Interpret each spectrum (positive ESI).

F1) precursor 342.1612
136.0410/22.4 C7H6NO2+|136.0735/20.4|163.0727/26.5|178.1196/21.8|181.0338/20.4|181.0561/21.8|243.0086/21.1|255.1331/21.1|257.0739/29.2 C8H14N2NaO6+ loss of C5H11N|265.1217/21.8|266.0986/19.7 C11H17NNaO5+ loss of C2H8N2O|300.1967/29.2|303.0431/20.4|312.1519/23.1 C12H23N3NaO5+ loss of CH2O|319.0435/31.3|327.1404/21.8|340.1331/19.7|342.1656/100.0 C13H25N3NaO6+ (precursor)
Annotation?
Ion formula C13H25N3NaO6+; adduct and structure open. Another ion of the same compound would help confirm this. (p = 0.98). Elutes at 132 s.

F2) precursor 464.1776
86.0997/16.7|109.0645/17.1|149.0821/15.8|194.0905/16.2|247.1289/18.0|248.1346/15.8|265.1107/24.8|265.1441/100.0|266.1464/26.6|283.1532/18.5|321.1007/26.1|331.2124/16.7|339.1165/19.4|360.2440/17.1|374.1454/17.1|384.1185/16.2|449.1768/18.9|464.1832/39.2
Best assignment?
Formula: undetermined. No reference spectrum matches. Elutes at 152 s.

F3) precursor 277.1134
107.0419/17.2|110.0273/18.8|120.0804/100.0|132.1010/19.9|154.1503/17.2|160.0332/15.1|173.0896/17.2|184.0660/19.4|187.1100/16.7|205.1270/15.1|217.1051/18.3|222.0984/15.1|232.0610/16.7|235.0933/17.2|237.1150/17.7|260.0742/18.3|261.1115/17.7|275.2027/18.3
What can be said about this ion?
Formula: undetermined. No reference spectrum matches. Elutes at 158 s.

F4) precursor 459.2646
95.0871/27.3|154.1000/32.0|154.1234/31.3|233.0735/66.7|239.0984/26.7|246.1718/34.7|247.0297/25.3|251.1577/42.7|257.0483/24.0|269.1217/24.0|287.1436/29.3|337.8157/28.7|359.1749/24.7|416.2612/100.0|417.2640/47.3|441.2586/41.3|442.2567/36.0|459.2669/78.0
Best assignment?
Precursor loses H2O to 441.2586, HNCO to 416.2612. Small ions: 95.0871 C7H11+. Formula: undetermined. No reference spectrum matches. Elutes at 233 s.

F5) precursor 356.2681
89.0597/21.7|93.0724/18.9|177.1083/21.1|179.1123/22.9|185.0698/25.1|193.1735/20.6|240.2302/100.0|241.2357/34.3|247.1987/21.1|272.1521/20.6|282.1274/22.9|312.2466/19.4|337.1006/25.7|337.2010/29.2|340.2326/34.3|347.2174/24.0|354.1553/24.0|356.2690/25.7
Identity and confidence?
Small ions: 89.0597 C4H9O2+. Formula: undetermined. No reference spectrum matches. Elutes at 280 s.

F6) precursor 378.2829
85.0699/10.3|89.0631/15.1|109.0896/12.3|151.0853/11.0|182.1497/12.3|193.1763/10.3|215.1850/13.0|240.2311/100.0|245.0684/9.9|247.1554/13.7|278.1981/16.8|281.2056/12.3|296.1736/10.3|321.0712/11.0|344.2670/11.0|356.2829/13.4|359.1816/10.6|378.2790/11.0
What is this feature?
Candidate ion formulas, none certain: C19H40NO6+ 0.16. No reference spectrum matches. Elutes at 281 s.

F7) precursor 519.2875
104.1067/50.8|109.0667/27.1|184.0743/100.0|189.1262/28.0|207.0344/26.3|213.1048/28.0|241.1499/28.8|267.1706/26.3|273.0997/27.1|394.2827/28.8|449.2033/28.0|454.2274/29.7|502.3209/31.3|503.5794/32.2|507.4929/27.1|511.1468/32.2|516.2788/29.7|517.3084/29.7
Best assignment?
Small ions: 109.0667 C7H9O+, 104.1067 C5H14NO+. Formula: undetermined. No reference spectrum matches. Elutes at 341 s.

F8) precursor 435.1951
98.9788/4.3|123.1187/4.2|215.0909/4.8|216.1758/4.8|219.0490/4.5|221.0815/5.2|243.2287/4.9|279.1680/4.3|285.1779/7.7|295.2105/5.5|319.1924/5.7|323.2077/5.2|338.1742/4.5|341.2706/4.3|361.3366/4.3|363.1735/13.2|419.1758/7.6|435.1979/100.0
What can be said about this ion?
Small ions: 123.1187 C9H15+. Formula: undetermined. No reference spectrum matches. Elutes at 371 s.

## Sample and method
Species: Homo sapiens
Mass spectrometer: maXis
This injection: method: reverse phase C18, positive ESI, Maxis Impact II; clinical group: healthy; time: Week 4; material: skin swab, lower back
Title: Lululemon clothes study
Keywords: clothes, beauty
